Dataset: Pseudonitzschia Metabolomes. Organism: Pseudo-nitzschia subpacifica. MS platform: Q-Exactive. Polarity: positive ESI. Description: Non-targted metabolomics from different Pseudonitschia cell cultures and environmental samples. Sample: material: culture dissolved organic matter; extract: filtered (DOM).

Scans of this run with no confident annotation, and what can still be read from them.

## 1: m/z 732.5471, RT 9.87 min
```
117.0911  100 [C6H13O2+];
175.1331  38 [C9H19O3+];
115.0756  17 [C6H11O2+];
233.1754  13 [C12H25O4+];
131.0704  11 [C6H11O3+];
447.3476  10;
89.0598  8 [C4H9O2+];
117.0548  7 [C5H9O3+];
133.0863  4 [C6H13O3+];
99.0805  4;
83.0858  4;
87.0443  3;
101.0959  3;
97.0652  2
```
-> Tentatively PPG (12), CC(O)COC(C)COC(C)COC(C)COC(C)COC(C)COC(C)COC(C)COC(C)COC(C)COC(C)COC(C)CO (C36H74O13, [M+NH4]+). Confidence 0.67.
Chance of each structure for C36H74O13 [M+NH4]+: 0.67 PPG (12), CC(O)COC(C)COC(C)COC(C)COC(C)COC(C)COC(C)COC(C)COC(C)COC(C)COC(C)COC(C)CO | 0.05 OCCCOCCCOCCCOCCCOCCCOCCCOCCCOCCCOCCCOCCCOCCCOCCCO | 0.28 something else

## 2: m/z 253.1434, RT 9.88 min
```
221.1176  100 [C13H17O3+ (loss of CH4O)];
133.1013  85 [C10H13+ (loss of C4H8O4)];
153.0548  84 [C8H9O3+ (loss of C6H12O)];
189.1640  74;
147.1170  63 [C11H15+ (loss of C3H6O4)];
165.0550  61 [C9H9O3+ (loss of C5H12O)];
149.1328  49 [C11H17+ (loss of C3H4O4)];
193.1225  47 [C12H17O2+ (loss of C2H4O2)];
207.1747  42;
119.0856  37 [C9H11+ (loss of C5H10O4)];
177.1277  35 [C12H17O+ (loss of C2H4O3)];
93.0699  32 [C7H9+ (loss of C7H12O4)];
137.0599  30 [C8H9O2+ (loss of C6H12O2)];
107.0857  30 [C8H11+ (loss of C6H10O4)]
```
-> Likely formula C14H20O4 ([M+H]+, ion C14H21O4+). Confidence 0.85.

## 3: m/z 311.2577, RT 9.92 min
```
311.2577  100 [precursor];
142.9388  29;
83.0858  28 [C6H11+];
81.0701  28 [C6H9+];
95.0857  27 [C7H11+];
121.1013  27 [C9H13+ (loss of C10H22O3)];
97.1014  22 [C7H13+];
109.1013  21 [C8H13+];
107.0857  18 [C8H11+];
135.1169  18 [C10H15+ (loss of C9H20O3)];
123.1169  15 [C9H15+ (loss of C10H20O3)];
93.0700  15 [C7H9+];
209.1170  14;
149.1326  13 [C11H17+ (loss of C8H18O3)]
```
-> Composition C19H35O3+; not identified further. Confidence 0.94.

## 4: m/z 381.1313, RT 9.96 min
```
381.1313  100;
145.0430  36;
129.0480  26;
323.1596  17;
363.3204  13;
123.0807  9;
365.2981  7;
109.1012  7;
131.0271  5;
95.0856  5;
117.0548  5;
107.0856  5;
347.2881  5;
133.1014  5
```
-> Tentative composition C20H22NaO6+. This ion alone may not settle the call.

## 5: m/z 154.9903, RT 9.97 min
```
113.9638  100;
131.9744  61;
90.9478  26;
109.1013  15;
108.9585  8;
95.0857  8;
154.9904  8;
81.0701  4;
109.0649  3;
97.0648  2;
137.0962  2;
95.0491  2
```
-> Probably not a sample metabolite as such: iron adduct ion, FeC4H7N2O+. Confidence 0.92.

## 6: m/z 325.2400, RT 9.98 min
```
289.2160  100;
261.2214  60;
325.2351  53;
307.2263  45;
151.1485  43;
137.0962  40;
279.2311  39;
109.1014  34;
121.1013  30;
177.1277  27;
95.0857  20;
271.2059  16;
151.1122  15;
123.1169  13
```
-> Low-mass fragments fit 151.1485 C11H19+, 123.1169 C9H15+, 121.1013 C9H13+, 109.1014 C8H13+, 95.0857 C7H11+.

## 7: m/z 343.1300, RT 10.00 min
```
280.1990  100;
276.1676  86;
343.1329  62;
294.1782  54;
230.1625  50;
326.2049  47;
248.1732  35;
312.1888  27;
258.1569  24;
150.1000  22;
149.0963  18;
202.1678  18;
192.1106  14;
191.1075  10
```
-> Low-mass fragments fit 149.0963 C10H13O+.

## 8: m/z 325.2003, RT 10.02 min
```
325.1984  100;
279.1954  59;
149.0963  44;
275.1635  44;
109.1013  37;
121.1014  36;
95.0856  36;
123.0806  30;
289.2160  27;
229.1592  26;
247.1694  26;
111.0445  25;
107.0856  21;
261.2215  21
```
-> Precursor loses CH2O2 to 279.1954. Ranked ion formulas (unconfirmed): C18H29O5+ (91% of fragment height). If C18H29O5+: peaks explained: 279.1954 C17H27O3+, 275.1635 C17H23O3+, 247.1694 C16H23O2+, 229.1592 C16H21O+, 149.0963 C10H13O+, 123.0806 C8H11O+, 121.1014 C9H13+, 111.0445 C6H7O2+, 109.1013 C8H13+, 107.0856 C8H11+, 95.0856 C7H11+. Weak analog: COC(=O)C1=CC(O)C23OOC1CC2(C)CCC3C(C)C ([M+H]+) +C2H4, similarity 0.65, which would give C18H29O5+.

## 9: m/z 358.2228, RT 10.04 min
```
285.1331  100 [C14H21O6+ (loss of C4H11N)];
191.1068  88 [C12H15O2+ (loss of C6H17NO4)];
271.1175  62 [C13H19O6+ (loss of C5H13N)];
253.1071  46;
165.0912  34 [C10H13O2+ (loss of C8H19NO4)];
235.0965  28;
211.0968  25 [C11H15O4+ (loss of C7H17NO2)];
267.1230  19;
205.1226  12;
149.0961  12 [C10H13O+];
207.1020  12;
209.1172  11 [C12H17O3+ (loss of C6H15NO3)];
189.0910  10 [C12H13O2+ (loss of C6H19NO4)];
221.1171  9
```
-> Likely formula C18H28O6 ([M+NH4]+, ion C18H32NO6+). Confidence 0.84.

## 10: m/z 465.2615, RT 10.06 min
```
311.2579  100 [C19H35O3+ (loss of C3H7O5P)];
83.0858  99 [C6H11+];
97.1013  45 [C7H13+];
155.0106  39 [C3H8O5P+];
81.0702  29 [C6H9+];
465.2668  25 [precursor];
95.0857  24 [C7H11+];
121.1015  21 [C9H13+];
123.0803  20 [C8H11O+];
109.1013  17 [C8H13+];
107.0857  14 [C8H11+];
117.0549  13 [C5H9O3+];
135.1170  13 [C10H15+];
98.9842  12 [H4O4P+]
```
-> Tentative composition C22H42O8P+. Confidence 0.81.

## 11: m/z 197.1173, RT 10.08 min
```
197.1169  100 [precursor];
179.1070  14 [C11H15O2+ (loss of H2O)];
133.1012  12 [C10H13+ (loss of CH2O2 + H2O)];
161.0965  10 [C11H13O+ (loss of 2 H2O)];
123.0805  8 [C8H11O+ (loss of C3H6O2)];
155.0702  8 [C8H11O3+ (loss of C3H6)];
95.0856  8 [C7H11+ (loss of C4H6O3)];
109.1013  6 [C8H13+ (loss of C3H4O3)];
138.0664  6;
107.0856  6 [C8H11+ (loss of C3H6O3)];
111.0806  5 [C7H11O+ (loss of C4H6O2)];
135.1168  5 [C10H15+ (loss of CH2O3)];
123.1169  5 [C9H15+ (loss of C2H2O3)];
139.0756  4 [C8H11O2+ (loss of C3H6O)]
```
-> Likely Loliolide, CC1(C)CC(O)CC2(C)OC(=O)C=C12 (C11H16O3, [M+H]+). Confidence 0.77.
Chance of each structure for C11H16O3 [M+H]+: 0.77 Loliolide, CC1(C)CC(O)CC2(C)OC(=O)C=C12 | 0.23 something else

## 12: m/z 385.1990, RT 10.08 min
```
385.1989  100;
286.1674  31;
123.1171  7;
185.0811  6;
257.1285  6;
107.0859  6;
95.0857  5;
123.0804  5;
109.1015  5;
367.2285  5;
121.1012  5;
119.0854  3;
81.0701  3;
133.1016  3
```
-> Tentative composition C21H30NaO5+.

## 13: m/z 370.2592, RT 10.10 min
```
237.1124  100;
209.1175  64 [C12H17O3+ (loss of C8H19NO2)];
325.2008  49 [C18H29O5+ (loss of C2H7N)];
269.1382  38 [C14H21O5+ (loss of C6H15N)];
293.1746  23 [C17H25O4+ (loss of C3H11NO)];
99.0807  6 [C6H11O+];
109.1012  5 [C8H13+];
95.0856  4 [C7H11+];
153.0547  4;
251.1283  4;
353.2703  3;
151.1486  3;
181.0501  3;
81.0701  3
```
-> Tentative composition C20H36NO5+. Confidence 0.58.

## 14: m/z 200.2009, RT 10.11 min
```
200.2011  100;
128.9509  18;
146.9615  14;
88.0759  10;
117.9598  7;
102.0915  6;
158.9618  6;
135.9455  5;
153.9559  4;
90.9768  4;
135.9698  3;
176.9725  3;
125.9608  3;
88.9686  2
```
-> Tentative composition C12H26NO+.

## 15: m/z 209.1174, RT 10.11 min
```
209.1168  100 [precursor];
117.9596  43;
135.1169  32 [C10H15+ (loss of C2H2O3)];
107.0856  31 [C8H11+ (loss of C4H6O3)];
135.9700  27;
153.0549  26 [C8H9O3+ (loss of C4H8)];
111.0445  26 [C6H7O2+ (loss of C6H10O)];
191.1069  25 [C12H15O2+ (loss of H2O)];
121.1012  23 [C9H13+ (loss of C3H4O3)];
181.1224  23 [C11H17O2+ (loss of CO)];
149.1328  18;
95.0857  18 [C7H11+ (loss of C5H6O3)];
149.0963  17 [C10H13O+ (loss of C2H4O2)];
163.1118  15 [C11H15O+ (loss of CH2O2)]
```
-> Composition C12H17O3+; not identified further. Confidence 1.00.
